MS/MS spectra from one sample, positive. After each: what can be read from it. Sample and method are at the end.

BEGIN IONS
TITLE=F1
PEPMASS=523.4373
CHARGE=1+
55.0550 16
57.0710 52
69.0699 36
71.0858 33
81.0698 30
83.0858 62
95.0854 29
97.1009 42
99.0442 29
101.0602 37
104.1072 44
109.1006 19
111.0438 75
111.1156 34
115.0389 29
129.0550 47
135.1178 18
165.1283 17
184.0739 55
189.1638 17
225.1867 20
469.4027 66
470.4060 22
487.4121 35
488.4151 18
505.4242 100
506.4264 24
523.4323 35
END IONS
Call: Precursor loses H2O to 505.4242, 3 H2O to 469.4027. By mass alone: 129.0550 C6H9O3+, 115.0389 C5H7O3+, 111.0438 C6H7O2+, 109.1006 C8H13+, 104.1072 C5H14NO+, 99.0442 C5H7O2+, 97.1009 C7H13+, 95.0854 C7H11+, 83.0858 C6H11+, 81.0698 C6H9+, 71.0858 C5H11+, 69.0699 C5H9+. No formula scored well. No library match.

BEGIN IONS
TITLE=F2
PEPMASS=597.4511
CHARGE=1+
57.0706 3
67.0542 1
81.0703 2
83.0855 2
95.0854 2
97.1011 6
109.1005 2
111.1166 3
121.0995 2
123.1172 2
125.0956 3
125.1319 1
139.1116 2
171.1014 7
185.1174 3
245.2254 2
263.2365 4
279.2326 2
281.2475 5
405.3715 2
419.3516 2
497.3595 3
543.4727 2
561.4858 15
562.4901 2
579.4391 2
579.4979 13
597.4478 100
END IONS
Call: Precursor loses H2O to 579.4391. By mass alone: 171.1014 C9H15O3+, 139.1116 C9H15O+, 125.1319 C9H17+, 125.0956 C8H13O+, 123.1172 C9H15+, 111.1166 C8H15+, 109.1005 C8H13+, 97.1011 C7H13+, 95.0854 C7H11+, 83.0855 C6H11+, 81.0703 C6H9+, 67.0542 C5H7+. No formula scored well. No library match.

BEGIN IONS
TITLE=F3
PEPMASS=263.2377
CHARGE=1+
43.0545 24 C3H7+
55.0544 21 C4H7+
57.0704 34 C4H9+
67.0546 44 C5H7+
69.0702 20 C5H9+
71.0848 18 C5H11+
79.0541 35 C6H7+
81.0702 100 C6H9+
83.0484 12 C5H7O+
91.0541 18 C7H7+
93.0697 35 C7H9+
95.0859 56 C7H11+
97.0643 14 C6H9O+
97.1013 10 C7H13+
105.0700 15 C8H9+
107.0857 25 C8H11+
109.1011 35 C8H13+
119.0850 33 C9H11+
121.0999 21
123.1168 12 C9H15+
133.1018 24 C10H13+
135.1160 38 C10H15+
147.1168 14 C11H15+
161.1340 19
163.1492 12
175.1469 11
245.2257 28 C18H29+ loss of H2O
263.2359 13 precursor
END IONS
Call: Ion formula C18H31O+; adduct and structure open. Class: Fatty Acyls. (p = 1.00).

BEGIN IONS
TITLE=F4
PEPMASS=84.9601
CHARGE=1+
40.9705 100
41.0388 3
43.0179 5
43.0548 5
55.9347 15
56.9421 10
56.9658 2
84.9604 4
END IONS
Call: Likely inorganic or metal-containing ion. (p = 0.80).

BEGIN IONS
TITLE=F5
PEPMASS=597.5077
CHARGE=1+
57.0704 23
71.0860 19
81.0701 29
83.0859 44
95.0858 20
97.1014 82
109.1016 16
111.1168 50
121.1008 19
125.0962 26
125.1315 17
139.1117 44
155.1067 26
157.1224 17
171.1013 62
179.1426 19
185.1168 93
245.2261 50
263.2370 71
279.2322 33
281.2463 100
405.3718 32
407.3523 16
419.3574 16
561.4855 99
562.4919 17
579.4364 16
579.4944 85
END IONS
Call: Precursor loses H2O to 579.4944, 2 H2O to 561.4855. By mass alone: 171.1013 C9H15O3+, 157.1224 C9H17O2+, 155.1067 C9H15O2+, 139.1117 C9H15O+, 125.0962 C8H13O+, 121.1008 C9H13+, 111.1168 C8H15+, 109.1016 C8H13+, 97.1014 C7H13+, 95.0858 C7H11+, 83.0859 C6H11+, 81.0701 C6H9+, 71.0860 C5H11+, 57.0704 C4H9+. Candidate ion formulas, none certain: C34H70NaO6+, score 0.13. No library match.

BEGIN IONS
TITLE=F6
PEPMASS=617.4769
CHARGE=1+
319.2230 1 C18H32NaO3+
335.2186 1
337.2344 26 C18H34NaO4+
338.2383 2
339.2494 1
617.4741 100 precursor
END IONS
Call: Best ion formula, uncertain: C36H66NaO6+. (p = 0.68).

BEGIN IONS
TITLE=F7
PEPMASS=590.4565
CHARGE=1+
86.0967 4 C5H12N+
104.1069 100 C5H14NO+
124.9994 2
184.0733 6 C5H15NO4P+
590.4531 95 precursor
END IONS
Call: Tentatively the lipid LPC O-24:2 (C32H64NO6P, [M+H]+). (p = 0.67).

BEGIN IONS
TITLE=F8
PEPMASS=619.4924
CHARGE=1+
337.2348 1
339.2498 19 C18H36NaO4+
340.2531 1
619.4904 100 precursor
END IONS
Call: Best ion formula, uncertain: C36H68NaO6+. (p = 0.61).

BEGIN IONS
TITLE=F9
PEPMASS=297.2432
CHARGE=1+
43.0186 10 C2H3O+
43.0548 11 C3H7+
55.0185 13 C3H3O+
55.0546 49 C4H7+
57.0708 15 C4H9+
67.0548 62 C5H7+
69.0703 51 C5H9+
71.0862 14 C5H11+
79.0548 27 C6H7+
81.0700 100 C6H9+
83.0860 41 C6H11+
93.0697 23 C7H9+
95.0857 68 C7H11+
97.0650 17 C6H9O+
97.1012 61 C7H13+
107.0858 39 C8H11+
109.1011 51 C8H13+
111.0810 9 C7H11O+
121.1009 17 C9H13+
123.1171 12 C9H15+
125.0962 27 C8H13O+
135.1166 22 C10H15+
137.1331 14 C10H17+
147.1173 10 C11H15+
149.1324 16 C11H17+
153.1285 12
261.2200 10 C18H29O+ loss of 2 H2O
279.2317 11 C18H31O2+ loss of H2O
END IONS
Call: Tentatively the lipid FA 18:1;O2 (C18H34O4, [M+H-H2O]+). (p = 0.53).

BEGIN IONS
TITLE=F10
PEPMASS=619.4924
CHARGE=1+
46.0654 1
337.2338 1 C18H34NaO4+
339.2498 13 C18H36NaO4+
340.2529 1
619.4902 100 precursor
END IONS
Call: Best ion formula, uncertain: C36H68NaO6+. (p = 0.61).

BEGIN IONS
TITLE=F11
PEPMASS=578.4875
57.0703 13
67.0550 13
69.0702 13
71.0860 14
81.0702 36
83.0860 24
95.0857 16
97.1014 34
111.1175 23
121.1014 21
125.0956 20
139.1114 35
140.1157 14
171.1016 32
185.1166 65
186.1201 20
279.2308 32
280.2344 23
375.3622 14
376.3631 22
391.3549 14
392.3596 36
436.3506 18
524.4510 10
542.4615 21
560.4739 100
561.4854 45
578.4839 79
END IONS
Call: Best ion formula, uncertain: C36H65O5+. What was isolated is the M+1 isotope of that ion. (p = 0.67).

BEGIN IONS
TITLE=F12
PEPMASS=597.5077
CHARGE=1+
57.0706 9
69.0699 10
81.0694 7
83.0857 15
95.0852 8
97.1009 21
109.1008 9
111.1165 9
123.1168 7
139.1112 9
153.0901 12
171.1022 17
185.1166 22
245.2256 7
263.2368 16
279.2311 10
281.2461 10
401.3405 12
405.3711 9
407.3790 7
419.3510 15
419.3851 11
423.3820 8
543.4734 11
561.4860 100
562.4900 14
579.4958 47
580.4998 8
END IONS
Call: Precursor loses H2O to 579.4958, 2 H2O to 561.4860, 3 H2O to 543.4734. By mass alone: 139.1112 C9H15O+, 123.1168 C9H15+, 111.1165 C8H15+, 109.1008 C8H13+, 97.1009 C7H13+, 95.0852 C7H11+, 83.0857 C6H11+, 81.0694 C6H9+, 69.0699 C5H9+. Candidate ion formulas, none certain: C34H70NaO6+, score 0.15. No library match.

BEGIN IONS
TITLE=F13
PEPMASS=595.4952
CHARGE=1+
69.0702 17 C5H9+
81.0697 21 C6H9+
83.0858 27 C6H11+
95.0861 21 C7H11+
97.1008 22 C7H13+
111.1169 21 C8H15+
121.1009 20 C9H13+
123.1158 13 C9H15+
125.0956 13 C8H13O+
137.1319 15 C10H17+
139.1116 31 C9H15O+
155.1071 20 C9H15O2+
171.1005 37 C9H15O3+
185.1171 48 C10H17O3+
245.2261 13 C18H29+
263.2367 19 C18H31O+
277.2169 13 C18H29O2+
279.2319 100 C18H31O2+
375.3630 21 C26H47O+
391.3554 42 C26H47O2+
405.3719 92 C27H49O2+
406.3753 12
463.3773 20 C29H51O4+
541.4633 15
559.4709 81 C36H63O4+ loss of 2 H2O
560.4755 20
577.4791 80
578.4830 14
END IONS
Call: Best ion formula, uncertain: C36H67O6+. (p = 0.69).
Chance of each structure for C36H66O6 [M+H]+: CCCCCCC1C=CC(CCCCCCCC(=O)O)C(C(O)C(O)CCCCCCCC(=O)O)C1CCCCCC (in silico), p=0.13; CCCCCCC(O)CC=CCCCCCCC(C(=O)O)C(=CCC(O)CCCCCC)CCCCCCCC(=O)O, p=0.04; CCCCCCC(O)CC=CCCCCCCC(C(=O)O)C(=CCCCCCCCCO)CCCCCCCC(=O)O, p=0.04; something else, p=0.79

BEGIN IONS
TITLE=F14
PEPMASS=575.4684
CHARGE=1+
67.0544 7 C5H7+
69.0705 7 C5H9+
71.0861 5 C5H11+
81.0700 14 C6H9+
83.0855 6 C6H11+
95.0855 13 C7H11+
97.1012 14 C7H13+
109.1010 11 C8H13+
121.1006 6 C9H13+
123.1171 7 C9H15+
125.0956 10 C8H13O+
155.1068 12 C9H15O2+
171.1013 18 C9H15O3+
265.2146 16
279.2317 20 C18H31O2+
291.2316 22 C19H31O2+
305.2462 6 C20H33O2+
387.3600 8
389.3407 31 C26H45O2+
403.3572 36 C27H47O2+
441.3725 6 C30H49O2+
461.3626 9 C29H49O4+
475.3760 10 C30H51O4+
521.4343 11 C36H57O2+ loss of 3 H2O
539.4445 24 C36H59O3+ loss of 2 H2O
557.4561 100 C36H61O4+ loss of H2O
558.4575 14
575.4662 37 precursor
END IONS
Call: Best ion formula, uncertain: C36H63O5+. (p = 0.83).

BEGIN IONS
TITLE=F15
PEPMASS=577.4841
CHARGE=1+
57.0711 7
69.0699 12 C5H9+
81.0698 12 C6H9+
83.0863 7 C6H11+
95.0858 16 C7H11+
97.1017 14 C7H13+
109.1010 9 C8H13+
111.1165 8 C8H15+
121.1012 11 C9H13+
123.1163 6 C9H15+
125.0964 8 C8H13O+
139.1116 23 C9H15O+
165.1271 6 C11H17O+
171.1022 7 C9H15O3+
185.1169 41 C10H17O3+
263.2353 6
279.2301 20
375.3629 11 C26H47O+
391.3561 27 C26H47O2+
405.3687 6
435.3464 7 C27H47O4+
445.3686 8 C29H49O3+
463.3767 34 C29H51O4+
523.4484 16 C36H59O2+ loss of 3 H2O
541.4585 32
559.4695 100 C36H63O4+ loss of H2O
560.4707 13
577.4795 54 precursor
END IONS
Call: Best ion formula, uncertain: C36H65O5+. A better scan would help confirm this. (p = 0.78).

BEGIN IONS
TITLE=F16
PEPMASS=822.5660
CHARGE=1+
184.0733 81 C5H15NO4P+
185.0772 5
763.4841 2
804.5513 100 C46H79NO8P+ loss of H2O
805.5541 19
822.5544 28 precursor
END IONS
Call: Probably PC 38:6;O, C46H80NO9P, as [M+H]+. (p = 0.81).

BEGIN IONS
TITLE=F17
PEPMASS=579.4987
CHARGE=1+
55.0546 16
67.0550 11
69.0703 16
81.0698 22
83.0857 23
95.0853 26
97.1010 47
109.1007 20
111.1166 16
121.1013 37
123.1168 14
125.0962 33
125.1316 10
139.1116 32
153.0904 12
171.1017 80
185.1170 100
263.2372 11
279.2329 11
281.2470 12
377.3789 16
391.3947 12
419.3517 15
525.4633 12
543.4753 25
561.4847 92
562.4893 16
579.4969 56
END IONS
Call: Precursor loses H2O to 561.4847, 2 H2O to 543.4753. By mass alone: 171.1017 C9H15O3+, 139.1116 C9H15O+, 125.0962 C8H13O+, 123.1168 C9H15+, 121.1013 C9H13+, 111.1166 C8H15+, 109.1007 C8H13+, 97.1010 C7H13+, 95.0853 C7H11+, 83.0857 C6H11+, 81.0698 C6H9+, 69.0703 C5H9+, 55.0546 C4H7+. No formula scored well. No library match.

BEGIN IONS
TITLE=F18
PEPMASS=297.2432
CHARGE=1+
43.0185 16 C2H3O+
55.0546 64 C4H7+
57.0703 31 C4H9+
67.0549 98 C5H7+
69.0700 71 C5H9+
71.0866 9
79.0540 26 C6H7+
81.0702 100 C6H9+
83.0483 10 C5H7O+
83.0860 48 C6H11+
93.0702 18 C7H9+
95.0855 91 C7H11+
97.0654 17 C6H9O+
97.1007 57 C7H13+
105.0689 9 C8H9+
107.0854 40 C8H11+
109.1011 72 C8H13+
119.0841 13
121.1000 31
125.0958 37 C8H13O+
133.1007 11 C10H13+
135.1169 47 C10H15+
149.1324 14 C11H17+
153.1285 15
163.1478 11 C12H19+
175.1485 10
261.2226 13
279.2320 10 C18H31O2+ loss of H2O
END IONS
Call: Tentatively the lipid FA 18:1;O2 (C18H34O4, [M+H-H2O]+). (p = 0.53).

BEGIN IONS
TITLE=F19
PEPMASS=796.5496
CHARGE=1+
184.0731 100 C5H15NO4P+
778.5367 94 C44H77NO8P+ loss of H2O
779.5398 16
796.5457 12 precursor
END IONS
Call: Probably PC 36:5;O, C44H78NO9P, as [M+H]+. (p = 0.89).

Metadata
Source: Homo sapiens
Instrument: 6545 Q-TOF LC/MS
Run details: dose: 20 uL injection
Title: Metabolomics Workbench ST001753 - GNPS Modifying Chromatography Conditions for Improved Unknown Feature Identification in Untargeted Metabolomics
Tags: GNPS
